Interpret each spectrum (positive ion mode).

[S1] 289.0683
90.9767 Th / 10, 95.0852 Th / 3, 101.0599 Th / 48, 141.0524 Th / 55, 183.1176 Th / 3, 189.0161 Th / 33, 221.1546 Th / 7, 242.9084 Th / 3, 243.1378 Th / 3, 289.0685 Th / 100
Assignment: Ion C13H14NaO6+, likely [M+Na]+ of C13H14O6; structure open. Class: Benzene and substituted derivatives. It comes off at 386 s.
Chance of each structure for C13H14O6 [M+Na]+: 2-(4-carboxybutoxycarbonyl)benzoic acid, O=C(O)CCCCOC(=O)c1ccccc1C(=O)O, p=0.20 | 2-(1-acetyloxypropan-2-yloxycarbonyl)benzoic acid, CC(=O)OCC(C)OC(=O)c1ccccc1C(=O)O, p=0.06 | 2-(3-acetyloxypropoxycarbonyl)benzoic acid, CC(=O)OCCCOC(=O)c1ccccc1C(=O)O, p=0.06 | 2-(2-propanoyloxyethoxycarbonyl)benzoic acid, CCC(=O)OCCOC(=O)c1ccccc1C(=O)O, p=0.05 | other, p=0.63
Peak formulas, by exact mass: 95.0852: C7H11+ | 101.0599: C5H9O2+ | 141.0524: C5H10NaO3+ | 189.0161: C8H6NaO4+ | 289.0685: C13H14NaO6+ precursor

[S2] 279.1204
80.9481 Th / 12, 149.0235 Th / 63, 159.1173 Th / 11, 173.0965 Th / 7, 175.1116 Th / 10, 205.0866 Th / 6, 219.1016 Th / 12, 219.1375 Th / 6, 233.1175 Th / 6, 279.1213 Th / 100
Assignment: Ion C13H20NaO5+, likely [M+Na]+ of C13H20O5; structure open. Another ion of the same compound would help confirm this. It comes off at 401 s.
Peak formulas, by exact mass: 149.0235: C8H5O3+ | 159.1173: C12H15+ | 173.0965: C12H13O+ | 175.1116: C12H15O+ | 205.0866: C12H13O3+ (CH7NaO2 lost) | 219.1016: C13H15O3+ (H5NaO2 lost) | 279.1213: C13H20NaO5+ precursor

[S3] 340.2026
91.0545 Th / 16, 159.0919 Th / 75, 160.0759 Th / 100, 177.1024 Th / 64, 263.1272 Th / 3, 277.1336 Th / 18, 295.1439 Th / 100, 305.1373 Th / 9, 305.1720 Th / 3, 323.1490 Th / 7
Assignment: Ion C20H26N3O2+, likely [M+H]+ of C20H25N3O2; structure open. It comes off at 402 s.
Peak formulas, by exact mass: 91.0545: C7H7+ | 159.0919: C10H11N2+ | 160.0759: C10H10NO+ | 177.1024: C10H13N2O+ | 277.1336: C18H17N2O+ (C2H9NO lost) | 295.1439: C18H19N2O2+ (C2H7N lost)

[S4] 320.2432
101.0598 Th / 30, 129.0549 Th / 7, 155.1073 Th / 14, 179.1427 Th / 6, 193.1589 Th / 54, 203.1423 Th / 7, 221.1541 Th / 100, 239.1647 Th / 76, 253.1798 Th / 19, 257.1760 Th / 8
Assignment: Best ion formula, uncertain: C16H34NO5+. It comes off at 430 s.
Chance of each structure for C16H30O5 [M+NH4]+: Plakortether F, CCC(CC1(C)CC(CC)C(OC)O1)C(O)CC(=O)OC, p=0.20 | other, p=0.80
Peak formulas, by exact mass: 101.0598: C5H9O2+ | 129.0549: C6H9O3+ | 155.1073: C9H15O2+ | 193.1589: C13H21O+ | 221.1541: C14H21O2+ (C2H13NO3 lost) | 239.1647: C14H23O3+ (C2H11NO2 lost) | 253.1798: C15H25O3+ (CH9NO2 lost) | 257.1760: C14H25O4+ (C2H9NO lost)

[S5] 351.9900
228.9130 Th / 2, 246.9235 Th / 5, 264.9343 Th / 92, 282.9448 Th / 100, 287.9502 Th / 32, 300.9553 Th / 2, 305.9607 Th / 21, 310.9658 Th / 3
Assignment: Likely inorganic or metal-containing ion. It comes off at 444 s.

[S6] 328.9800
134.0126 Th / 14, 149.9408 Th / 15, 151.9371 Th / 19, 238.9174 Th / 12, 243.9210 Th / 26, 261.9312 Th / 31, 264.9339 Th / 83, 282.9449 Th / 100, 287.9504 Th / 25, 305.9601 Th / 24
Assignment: Likely inorganic or metal-containing ion. It comes off at 444 s.

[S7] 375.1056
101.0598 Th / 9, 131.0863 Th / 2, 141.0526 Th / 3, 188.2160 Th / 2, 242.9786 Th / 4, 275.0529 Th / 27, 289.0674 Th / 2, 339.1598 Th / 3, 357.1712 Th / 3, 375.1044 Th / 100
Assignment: Ion C17H20NaO8+, likely [M+Na]+ of C17H20O8; structure open. It comes off at 449 s.
Peak formulas, by exact mass: 101.0598: C5H9O2+ | 131.0863: C10H11+ | 141.0526: C5H10NaO3+ | 275.0529: C12H12NaO6+ | 375.1044: C17H20NaO8+ precursor

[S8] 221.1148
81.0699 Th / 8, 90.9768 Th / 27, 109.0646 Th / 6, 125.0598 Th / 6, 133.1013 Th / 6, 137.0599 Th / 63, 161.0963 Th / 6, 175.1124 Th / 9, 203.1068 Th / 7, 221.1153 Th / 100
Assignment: Best ion formula, uncertain: C11H18NaO3+. Another ion of the same compound would help confirm this. It comes off at 454 s.
Peak formulas, by exact mass: 81.0699: C6H9+ | 109.0646: C7H9O+ | 125.0598: C7H9O2+ (C4H9NaO lost) | 133.1013: C10H13+ (CH5NaO3 lost) | 137.0599: C8H9O2+ (C3H9NaO lost) | 161.0963: C11H13O+ (H5NaO2 lost) | 221.1153: C11H18NaO3+ precursor

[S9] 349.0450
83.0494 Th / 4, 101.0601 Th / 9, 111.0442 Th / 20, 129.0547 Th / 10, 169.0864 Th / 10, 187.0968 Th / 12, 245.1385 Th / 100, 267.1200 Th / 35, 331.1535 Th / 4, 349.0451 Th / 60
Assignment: Small ions: 169.0864 C9H13O3+, 129.0547 C6H9O3+, 111.0442 C6H7O2+, 101.0601 C5H9O2+. No formula scored well. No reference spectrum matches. It comes off at 464 s.

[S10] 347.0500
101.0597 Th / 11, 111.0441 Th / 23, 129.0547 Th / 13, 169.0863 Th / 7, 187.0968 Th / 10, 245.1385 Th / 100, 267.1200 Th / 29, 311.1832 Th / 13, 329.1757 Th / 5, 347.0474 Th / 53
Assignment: Small ions: 129.0547 C6H9O3+, 111.0441 C6H7O2+, 101.0597 C5H9O2+. No formula scored well. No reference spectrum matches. It comes off at 464 s.

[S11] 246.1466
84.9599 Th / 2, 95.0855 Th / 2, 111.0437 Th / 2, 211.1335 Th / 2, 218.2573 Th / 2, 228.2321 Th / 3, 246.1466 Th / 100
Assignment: Ion formula C13H21NNaO2+; adduct and structure open. Another ion of the same compound would help confirm this. It comes off at 480 s.

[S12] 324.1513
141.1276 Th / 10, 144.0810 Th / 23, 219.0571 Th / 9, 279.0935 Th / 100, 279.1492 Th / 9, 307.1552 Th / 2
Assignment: Best ion formula, uncertain: C19H19FN3O+. It comes off at 503 s.
Peak formulas, by exact mass: 144.0810: C10H10N+ | 279.0935: C17H12FN2O+ (C2H7N lost) | 279.1492: C18H19N2O+ (CFN lost)

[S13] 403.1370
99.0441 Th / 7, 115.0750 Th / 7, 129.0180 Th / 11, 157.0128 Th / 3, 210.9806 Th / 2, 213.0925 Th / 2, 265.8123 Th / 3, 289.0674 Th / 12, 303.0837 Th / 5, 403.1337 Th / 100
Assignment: Small ions: 99.0441 C5H7O2+. Candidate ion formulas, none certain: C19H22F3O6+ 0.33. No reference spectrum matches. It comes off at 504 s.

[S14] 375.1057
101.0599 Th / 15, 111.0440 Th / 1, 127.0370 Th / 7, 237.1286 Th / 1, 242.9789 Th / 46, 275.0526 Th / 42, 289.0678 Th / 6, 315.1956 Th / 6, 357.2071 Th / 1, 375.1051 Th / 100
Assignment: Ion C17H20NaO8+, likely [M+Na]+ of C17H20O8; structure open. It comes off at 515 s.
Peak formulas, by exact mass: 101.0599: C5H9O2+ | 127.0370: C4H8NaO3+ | 275.0526: C12H12NaO6+ | 289.0678: C13H14NaO6+ (C4H6O2 lost) | 375.1051: C17H20NaO8+ precursor

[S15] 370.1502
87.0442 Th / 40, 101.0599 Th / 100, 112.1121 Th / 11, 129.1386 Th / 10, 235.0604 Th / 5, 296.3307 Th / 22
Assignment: Best ion formula, uncertain: C17H24NO8+. It comes off at 515 s.
Peak formulas, by exact mass: 87.0442: C4H7O2+ | 101.0599: C5H9O2+ | 112.1121: C7H14N+ | 235.0604: C12H11O5+

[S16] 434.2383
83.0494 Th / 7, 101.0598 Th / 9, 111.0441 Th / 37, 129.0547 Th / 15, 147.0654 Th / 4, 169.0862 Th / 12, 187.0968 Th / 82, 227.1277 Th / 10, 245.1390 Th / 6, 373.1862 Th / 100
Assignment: Ion C20H36NO9+, likely [M+NH4]+ of C20H32O9; structure open. A better scan would help confirm this. It comes off at 541 s.
Chance of each structure for C20H32O9 [M+NH4]+: O=C1CCCCC(=O)OCCOCCOC(=O)CCCCC(=O)OCCCCO1 (in silico), p=0.11 | other, p=0.89
Peak formulas, by exact mass: 83.0494: C5H7O+ | 101.0598: C5H9O2+ | 111.0441: C6H7O2+ | 129.0547: C6H9O3+ | 169.0862: C9H13O3+ | 187.0968: C9H15O4+ | 227.1277: C12H19O4+ | 245.1390: C12H21O5+ | 373.1862: C18H29O8+ (C2H7NO lost)

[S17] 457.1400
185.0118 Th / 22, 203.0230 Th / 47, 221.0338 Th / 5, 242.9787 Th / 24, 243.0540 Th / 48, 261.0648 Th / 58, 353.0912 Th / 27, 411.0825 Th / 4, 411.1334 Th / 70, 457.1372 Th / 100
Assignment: Losses from the precursor: CH2O2 to 411.1334. Candidate ion formulas, none certain: C18H25N4O8S+ 0.26. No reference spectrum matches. It comes off at 542 s.

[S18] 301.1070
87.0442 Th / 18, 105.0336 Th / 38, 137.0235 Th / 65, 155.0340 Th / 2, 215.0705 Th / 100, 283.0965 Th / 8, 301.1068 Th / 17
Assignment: Tentatively 4-(4-benzoyl-3-hydroxyphenoxy)butanoic acid, O=C(O)CCCOc1ccc(C(=O)c2ccccc2)c(O)c1 (C17H16O5, [M+H]+). Class: Benzene and substituted derivatives. It comes off at 558 s.
Chance of each structure for C17H16O5 [M+H]+: 4-(4-benzoyl-3-hydroxyphenoxy)butanoic acid, O=C(O)CCCOc1ccc(C(=O)c2ccccc2)c(O)c1, p=0.52 | 1-(4-benzoyl-3-hydroxyphenoxy)ethyl acetate, CC(=O)OC(C)Oc1ccc(C(=O)c2ccccc2)c(O)c1, p=0.05 | other, p=0.43
Peak formulas, by exact mass: 87.0442: C4H7O2+ | 105.0336: C7H5O+ | 137.0235: C7H5O3+ | 215.0705: C13H11O3+ (C4H6O2 lost) | 283.0965: C17H15O4+ (H2O lost) | 301.1068: C17H17O5+ precursor

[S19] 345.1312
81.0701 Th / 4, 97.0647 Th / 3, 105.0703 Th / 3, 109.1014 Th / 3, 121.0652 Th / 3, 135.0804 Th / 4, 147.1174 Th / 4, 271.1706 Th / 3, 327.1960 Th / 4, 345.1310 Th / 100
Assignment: Best ion formula, uncertain: C17H22NaO6+. It comes off at 569 s.
Peak formulas, by exact mass: 81.0701: C6H9+ | 97.0647: C6H9O+ | 105.0703: C8H9+ | 109.1014: C8H13+ | 121.0652: C8H9O+ | 135.0804: C9H11O+ | 147.1174: C11H15+ | 345.1310: C17H22NaO6+ precursor

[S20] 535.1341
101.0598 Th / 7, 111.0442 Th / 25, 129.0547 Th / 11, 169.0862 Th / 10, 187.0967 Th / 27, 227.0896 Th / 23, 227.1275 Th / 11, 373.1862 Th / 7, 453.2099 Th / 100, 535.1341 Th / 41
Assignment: Small ions: 129.0547 C6H9O3+, 111.0442 C6H7O2+, 101.0598 C5H9O2+. No formula scored well. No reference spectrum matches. It comes off at 579 s.

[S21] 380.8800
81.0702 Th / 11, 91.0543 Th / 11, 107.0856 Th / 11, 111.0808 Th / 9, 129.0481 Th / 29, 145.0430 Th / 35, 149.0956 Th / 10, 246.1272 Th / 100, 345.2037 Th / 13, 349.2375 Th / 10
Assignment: Small ions: 111.0808 C7H11O+, 107.0856 C8H11+, 91.0543 C7H7+, 81.0702 C6H9+. No formula scored well. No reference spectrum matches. It comes off at 611 s.

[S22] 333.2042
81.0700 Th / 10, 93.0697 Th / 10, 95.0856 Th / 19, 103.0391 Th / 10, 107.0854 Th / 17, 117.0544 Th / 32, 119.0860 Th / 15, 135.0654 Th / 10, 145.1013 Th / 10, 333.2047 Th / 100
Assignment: Ion C18H30NaO4+, likely [M+Na]+ of C18H30O4; structure open. It comes off at 611 s.
Peak formulas, by exact mass: 81.0700: C6H9+ | 93.0697: C7H9+ | 95.0856: C7H11+ | 103.0391: C4H7O3+ | 107.0854: C8H11+ | 117.0544: C5H9O3+ | 119.0860: C9H11+ | 135.0654: C5H11O4+ | 145.1013: C11H13+ | 333.2047: C18H30NaO4+ precursor

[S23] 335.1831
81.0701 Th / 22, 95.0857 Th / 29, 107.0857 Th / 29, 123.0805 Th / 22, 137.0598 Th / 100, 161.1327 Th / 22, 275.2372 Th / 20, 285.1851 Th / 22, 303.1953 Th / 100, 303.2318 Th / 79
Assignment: Best ion formula, uncertain: C17H28NaO5+. Another ion of the same compound would help confirm this. It comes off at 614 s.
Peak formulas, by exact mass: 81.0701: C6H9+ | 95.0857: C7H11+ | 107.0857: C8H11+ | 123.0805: C8H11O+ | 137.0598: C8H9O2+ | 161.1327: C12H17+

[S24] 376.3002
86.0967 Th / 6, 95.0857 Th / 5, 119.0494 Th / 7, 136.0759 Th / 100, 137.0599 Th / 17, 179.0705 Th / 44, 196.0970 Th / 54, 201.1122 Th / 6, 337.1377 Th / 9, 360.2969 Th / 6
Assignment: Small ions: 136.0759 C8H10NO+, 86.0967 C5H12N+. No formula scored well. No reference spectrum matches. It comes off at 625 s.

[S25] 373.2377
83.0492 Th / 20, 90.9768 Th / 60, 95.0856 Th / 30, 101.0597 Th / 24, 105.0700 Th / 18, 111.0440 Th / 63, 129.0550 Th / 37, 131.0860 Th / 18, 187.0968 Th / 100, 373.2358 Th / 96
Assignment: Best ion formula, uncertain: C23H33O4+. It comes off at 639 s.
Peak formulas, by exact mass: 83.0492: C5H7O+ | 95.0856: C7H11+ | 101.0597: C5H9O2+ | 105.0700: C8H9+ | 111.0440: C6H7O2+ | 129.0550: C6H9O3+ | 131.0860: C10H11+ | 187.0968: C9H15O4+ | 373.2358: C23H33O4+ precursor

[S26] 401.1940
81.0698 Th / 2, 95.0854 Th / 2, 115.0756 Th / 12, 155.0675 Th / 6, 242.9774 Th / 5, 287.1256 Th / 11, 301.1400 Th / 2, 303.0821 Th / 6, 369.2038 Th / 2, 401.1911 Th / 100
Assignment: Small ions: 115.0756 C6H11O2+, 95.0854 C7H11+, 81.0698 C6H9+. No formula scored well. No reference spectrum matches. It comes off at 644 s.

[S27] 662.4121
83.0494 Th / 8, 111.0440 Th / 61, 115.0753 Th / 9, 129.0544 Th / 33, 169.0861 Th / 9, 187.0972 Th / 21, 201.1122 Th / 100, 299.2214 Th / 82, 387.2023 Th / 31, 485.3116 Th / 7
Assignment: Candidate ion formulas, none certain: C33H60NO12+ 0.68. The first would be C33H56O12 as [M+NH4]+. Under C33H60NO12+: peaks explained: 485.3116 C26H45O8+, 387.2023 C19H31O8+, 299.2214 C17H31O4+, 201.1122 C10H17O4+, 187.0972 C9H15O4+, 169.0861 C9H13O3+, 129.0544 C6H9O3+, 115.0753 C6H11O2+, 111.0440 C6H7O2+, 83.0494 C5H7O+. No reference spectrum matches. It comes off at 662 s.

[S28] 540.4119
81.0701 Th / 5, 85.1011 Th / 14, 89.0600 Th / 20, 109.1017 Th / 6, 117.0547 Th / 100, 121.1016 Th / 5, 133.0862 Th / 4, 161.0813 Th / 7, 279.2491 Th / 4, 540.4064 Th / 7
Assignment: [M+NH4]+ of C27H54O9; probably CCCCCCCCCCCCOCCOCCOCCOCCOCCOCCOCC(=O)OC or a near isomer. Class: Carboxylic acids and derivatives. It comes off at 667 s.
Chance of each structure for C27H54O9 [M+NH4]+: CCCCCCCCCCCCOCCOCCOCCOCCOCCOCCOCC(=O)OC, p=0.72 | other, p=0.28
Peak formulas, by exact mass: 81.0701: C6H9+ | 85.1011: C6H13+ | 89.0600: C4H9O2+ | 109.1017: C8H13+ | 117.0547: C5H9O3+ | 121.1016: C9H13+ | 133.0862: C6H13O3+ | 161.0813: C7H13O4+ | 540.4064: C27H58NO9+ precursor

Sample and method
Source given for the study: environmental samples
MS platform: Q Exactive
Study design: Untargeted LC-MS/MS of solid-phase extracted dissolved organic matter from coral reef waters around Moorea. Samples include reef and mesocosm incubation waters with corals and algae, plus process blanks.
Setting: coral reef, Moorea
Extract: solid-phase extraction (PPL)
Material: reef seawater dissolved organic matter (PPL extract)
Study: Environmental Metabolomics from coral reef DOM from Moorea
